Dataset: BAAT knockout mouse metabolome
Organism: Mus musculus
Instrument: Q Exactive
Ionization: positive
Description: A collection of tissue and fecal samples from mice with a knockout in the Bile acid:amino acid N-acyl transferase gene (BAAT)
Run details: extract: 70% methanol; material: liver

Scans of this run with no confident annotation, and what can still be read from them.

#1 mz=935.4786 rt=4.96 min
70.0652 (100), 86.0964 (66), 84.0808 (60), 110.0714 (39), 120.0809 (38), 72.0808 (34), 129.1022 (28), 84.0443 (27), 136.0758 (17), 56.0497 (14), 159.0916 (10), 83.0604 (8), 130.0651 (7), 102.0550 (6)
Fragments with one fitting formula: 159.0916 C10H11N2+, 136.0758 C8H10NO+, 130.0651 C9H8N+, 110.0714 C5H8N3+, 102.0550 C4H8NO2+, 86.0964 C5H12N+, 84.0808 C5H10N+, 84.0443 C4H6NO+, 83.0604 C4H7N2+, 72.0808 C4H10N+, 70.0652 C4H8N+, 56.0497 C3H6N+. Commonly read as 136.0758 (tyrosine immonium), 110.0714 (histidine immonium), 86.0964 (leucine or isoleucine immonium), though other structures fit. No confident formula. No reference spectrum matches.

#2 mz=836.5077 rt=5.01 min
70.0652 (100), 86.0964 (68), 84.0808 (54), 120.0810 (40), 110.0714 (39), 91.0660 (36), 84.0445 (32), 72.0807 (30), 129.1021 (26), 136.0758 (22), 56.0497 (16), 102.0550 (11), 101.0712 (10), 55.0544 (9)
Fragments with one fitting formula: 136.0758 C8H10NO+, 110.0714 C5H8N3+, 102.0550 C4H8NO2+, 101.0712 C4H9N2O+, 86.0964 C5H12N+, 84.0808 C5H10N+, 84.0445 C4H6NO+, 72.0807 C4H10N+, 70.0652 C4H8N+, 56.0497 C3H6N+, 55.0544 C4H7+. Commonly read as 136.0758 (tyrosine immonium), 110.0714 (histidine immonium), 86.0964 (leucine or isoleucine immonium), though other structures fit. No confident formula. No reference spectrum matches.

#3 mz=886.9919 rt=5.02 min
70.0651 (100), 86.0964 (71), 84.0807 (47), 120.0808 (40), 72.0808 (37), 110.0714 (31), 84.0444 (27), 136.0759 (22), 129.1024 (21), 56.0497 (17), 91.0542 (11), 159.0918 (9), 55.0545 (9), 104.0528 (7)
Fragments with one fitting formula: 159.0918 C10H11N2+, 136.0759 C8H10NO+, 110.0714 C5H8N3+, 91.0542 C7H7+, 86.0964 C5H12N+, 84.0807 C5H10N+, 84.0444 C4H6NO+, 72.0808 C4H10N+, 70.0651 C4H8N+, 56.0497 C3H6N+, 55.0545 C4H7+. Commonly read as 136.0759 (tyrosine immonium), 110.0714 (histidine immonium), 86.0964 (leucine or isoleucine immonium), though other structures fit. No confident formula. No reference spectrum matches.

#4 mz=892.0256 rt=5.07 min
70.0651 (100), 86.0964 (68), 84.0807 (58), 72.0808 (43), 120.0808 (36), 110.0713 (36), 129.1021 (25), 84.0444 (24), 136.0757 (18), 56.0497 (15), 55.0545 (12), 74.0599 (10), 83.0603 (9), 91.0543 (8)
Fragments with one fitting formula: 136.0757 C8H10NO+, 110.0713 C5H8N3+, 91.0543 C7H7+, 86.0964 C5H12N+, 84.0807 C5H10N+, 84.0444 C4H6NO+, 83.0603 C4H7N2+, 74.0599 C3H8NO+, 72.0808 C4H10N+, 70.0651 C4H8N+, 56.0497 C3H6N+, 55.0545 C4H7+. Commonly read as 136.0757 (tyrosine immonium), 110.0713 (histidine immonium), 86.0964 (leucine or isoleucine immonium), though other structures fit. No confident formula. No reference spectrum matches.

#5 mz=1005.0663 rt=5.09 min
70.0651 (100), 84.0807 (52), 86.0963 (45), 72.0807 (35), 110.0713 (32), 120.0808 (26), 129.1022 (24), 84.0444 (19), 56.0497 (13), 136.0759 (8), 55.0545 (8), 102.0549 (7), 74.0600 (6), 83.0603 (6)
Fragments with one fitting formula: 136.0759 C8H10NO+, 110.0713 C5H8N3+, 102.0549 C4H8NO2+, 86.0963 C5H12N+, 84.0807 C5H10N+, 84.0444 C4H6NO+, 83.0603 C4H7N2+, 74.0600 C3H8NO+, 72.0807 C4H10N+, 70.0651 C4H8N+, 56.0497 C3H6N+, 55.0545 C4H7+. Commonly read as 110.0713 (histidine immonium), 86.0963 (leucine or isoleucine immonium), 84.0807 (lysine or pipecolate immonium), though other structures fit. No confident formula. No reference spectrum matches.

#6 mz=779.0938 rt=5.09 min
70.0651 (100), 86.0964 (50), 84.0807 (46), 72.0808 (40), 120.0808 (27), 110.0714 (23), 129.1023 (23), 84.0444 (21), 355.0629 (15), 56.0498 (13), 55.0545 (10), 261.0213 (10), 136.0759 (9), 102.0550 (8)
Fragments with one fitting formula: 136.0759 C8H10NO+, 110.0714 C5H8N3+, 102.0550 C4H8NO2+, 86.0964 C5H12N+, 84.0807 C5H10N+, 84.0444 C4H6NO+, 72.0808 C4H10N+, 70.0651 C4H8N+, 56.0498 C3H6N+, 55.0545 C4H7+. Commonly read as 110.0714 (histidine immonium), 86.0964 (leucine or isoleucine immonium), 84.0807 (lysine or pipecolate immonium), though other structures fit. No confident formula. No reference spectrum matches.

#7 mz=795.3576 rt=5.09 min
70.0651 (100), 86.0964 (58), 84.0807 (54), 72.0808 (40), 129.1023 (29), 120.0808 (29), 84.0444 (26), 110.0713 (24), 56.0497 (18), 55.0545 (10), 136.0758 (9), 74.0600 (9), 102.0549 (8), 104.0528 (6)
Fragments with one fitting formula: 136.0758 C8H10NO+, 110.0713 C5H8N3+, 102.0549 C4H8NO2+, 86.0964 C5H12N+, 84.0807 C5H10N+, 84.0444 C4H6NO+, 74.0600 C3H8NO+, 72.0808 C4H10N+, 70.0651 C4H8N+, 56.0497 C3H6N+, 55.0545 C4H7+. Commonly read as 110.0713 (histidine immonium), 86.0964 (leucine or isoleucine immonium), 84.0807 (lysine or pipecolate immonium), though other structures fit. No confident formula. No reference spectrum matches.

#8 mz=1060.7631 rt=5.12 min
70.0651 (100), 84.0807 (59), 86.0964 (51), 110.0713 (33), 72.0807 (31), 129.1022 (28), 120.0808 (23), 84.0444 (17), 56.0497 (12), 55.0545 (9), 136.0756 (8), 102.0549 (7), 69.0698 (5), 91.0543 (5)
Fragments with one fitting formula: 136.0756 C8H10NO+, 110.0713 C5H8N3+, 102.0549 C4H8NO2+, 86.0964 C5H12N+, 84.0807 C5H10N+, 84.0444 C4H6NO+, 72.0807 C4H10N+, 70.0651 C4H8N+, 69.0698 C5H9+, 56.0497 C3H6N+, 55.0545 C4H7+. Commonly read as 110.0713 (histidine immonium), 86.0964 (leucine or isoleucine immonium), 84.0807 (lysine or pipecolate immonium), though other structures fit. No confident formula. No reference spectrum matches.

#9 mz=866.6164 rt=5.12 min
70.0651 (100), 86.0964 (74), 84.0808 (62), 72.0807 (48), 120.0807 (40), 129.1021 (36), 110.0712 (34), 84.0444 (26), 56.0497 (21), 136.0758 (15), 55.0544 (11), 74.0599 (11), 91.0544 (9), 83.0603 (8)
Fragments with one fitting formula: 136.0758 C8H10NO+, 110.0712 C5H8N3+, 91.0544 C7H7+, 86.0964 C5H12N+, 84.0808 C5H10N+, 84.0444 C4H6NO+, 83.0603 C4H7N2+, 74.0599 C3H8NO+, 72.0807 C4H10N+, 70.0651 C4H8N+, 56.0497 C3H6N+, 55.0544 C4H7+. Commonly read as 136.0758 (tyrosine immonium), 110.0712 (histidine immonium), 86.0964 (leucine or isoleucine immonium), though other structures fit. No confident formula. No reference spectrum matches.

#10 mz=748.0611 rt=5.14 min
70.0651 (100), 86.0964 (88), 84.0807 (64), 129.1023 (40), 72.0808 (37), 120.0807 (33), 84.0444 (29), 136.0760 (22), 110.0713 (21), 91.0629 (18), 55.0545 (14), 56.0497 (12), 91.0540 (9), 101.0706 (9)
Fragments with one fitting formula: 136.0760 C8H10NO+, 110.0713 C5H8N3+, 101.0706 C4H9N2O+, 91.0540 C7H7+, 86.0964 C5H12N+, 84.0807 C5H10N+, 84.0444 C4H6NO+, 72.0808 C4H10N+, 70.0651 C4H8N+, 56.0497 C3H6N+, 55.0545 C4H7+. Commonly read as 136.0760 (tyrosine immonium), 110.0713 (histidine immonium), 86.0964 (leucine or isoleucine immonium), though other structures fit. No confident formula. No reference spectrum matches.

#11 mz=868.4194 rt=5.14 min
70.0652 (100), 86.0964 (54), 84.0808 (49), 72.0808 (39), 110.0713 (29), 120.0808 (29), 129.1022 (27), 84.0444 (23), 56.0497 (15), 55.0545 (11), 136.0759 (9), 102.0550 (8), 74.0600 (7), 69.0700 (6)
Fragments with one fitting formula: 136.0759 C8H10NO+, 110.0713 C5H8N3+, 102.0550 C4H8NO2+, 86.0964 C5H12N+, 84.0808 C5H10N+, 84.0444 C4H6NO+, 74.0600 C3H8NO+, 72.0808 C4H10N+, 70.0652 C4H8N+, 69.0700 C5H9+, 56.0497 C3H6N+, 55.0545 C4H7+. Commonly read as 110.0713 (histidine immonium), 86.0964 (leucine or isoleucine immonium), 84.0808 (lysine or pipecolate immonium), though other structures fit. No confident formula. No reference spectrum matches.

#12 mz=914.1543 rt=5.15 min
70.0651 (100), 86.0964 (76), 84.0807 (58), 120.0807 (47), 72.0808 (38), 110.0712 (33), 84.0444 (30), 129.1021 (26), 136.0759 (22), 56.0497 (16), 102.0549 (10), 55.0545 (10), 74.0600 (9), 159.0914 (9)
Fragments with one fitting formula: 159.0914 C10H11N2+, 136.0759 C8H10NO+, 110.0712 C5H8N3+, 102.0549 C4H8NO2+, 86.0964 C5H12N+, 84.0807 C5H10N+, 84.0444 C4H6NO+, 74.0600 C3H8NO+, 72.0808 C4H10N+, 70.0651 C4H8N+, 56.0497 C3H6N+, 55.0545 C4H7+. Commonly read as 136.0759 (tyrosine immonium), 110.0712 (histidine immonium), 86.0964 (leucine or isoleucine immonium), though other structures fit. No confident formula. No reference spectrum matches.

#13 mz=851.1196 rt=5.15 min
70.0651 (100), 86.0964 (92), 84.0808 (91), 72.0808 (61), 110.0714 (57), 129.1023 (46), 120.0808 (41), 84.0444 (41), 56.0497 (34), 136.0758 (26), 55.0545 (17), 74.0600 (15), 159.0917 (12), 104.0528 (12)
Fragments with one fitting formula: 159.0917 C10H11N2+, 136.0758 C8H10NO+, 110.0714 C5H8N3+, 86.0964 C5H12N+, 84.0808 C5H10N+, 84.0444 C4H6NO+, 74.0600 C3H8NO+, 72.0808 C4H10N+, 70.0651 C4H8N+, 56.0497 C3H6N+, 55.0545 C4H7+. Commonly read as 136.0758 (tyrosine immonium), 110.0714 (histidine immonium), 86.0964 (leucine or isoleucine immonium), though other structures fit. No confident formula. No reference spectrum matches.

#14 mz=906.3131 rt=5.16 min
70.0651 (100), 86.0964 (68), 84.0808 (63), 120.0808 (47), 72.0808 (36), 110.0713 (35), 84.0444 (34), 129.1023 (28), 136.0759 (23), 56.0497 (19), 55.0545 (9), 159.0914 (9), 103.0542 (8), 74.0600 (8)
Fragments with one fitting formula: 159.0914 C10H11N2+, 136.0759 C8H10NO+, 110.0713 C5H8N3+, 103.0542 C8H7+, 86.0964 C5H12N+, 84.0808 C5H10N+, 84.0444 C4H6NO+, 74.0600 C3H8NO+, 72.0808 C4H10N+, 70.0651 C4H8N+, 56.0497 C3H6N+, 55.0545 C4H7+. Commonly read as 136.0759 (tyrosine immonium), 110.0713 (histidine immonium), 86.0964 (leucine or isoleucine immonium), though other structures fit. No confident formula. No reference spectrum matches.

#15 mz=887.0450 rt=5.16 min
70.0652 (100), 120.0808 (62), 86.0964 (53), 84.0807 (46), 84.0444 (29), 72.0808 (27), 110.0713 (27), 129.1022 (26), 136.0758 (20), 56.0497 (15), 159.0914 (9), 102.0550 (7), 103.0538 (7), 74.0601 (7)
Fragments with one fitting formula: 159.0914 C10H11N2+, 136.0758 C8H10NO+, 110.0713 C5H8N3+, 103.0538 C8H7+, 102.0550 C4H8NO2+, 86.0964 C5H12N+, 84.0807 C5H10N+, 84.0444 C4H6NO+, 74.0601 C3H8NO+, 72.0808 C4H10N+, 70.0652 C4H8N+, 56.0497 C3H6N+. Commonly read as 136.0758 (tyrosine immonium), 110.0713 (histidine immonium), 86.0964 (leucine or isoleucine immonium), though other structures fit. No confident formula. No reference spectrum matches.
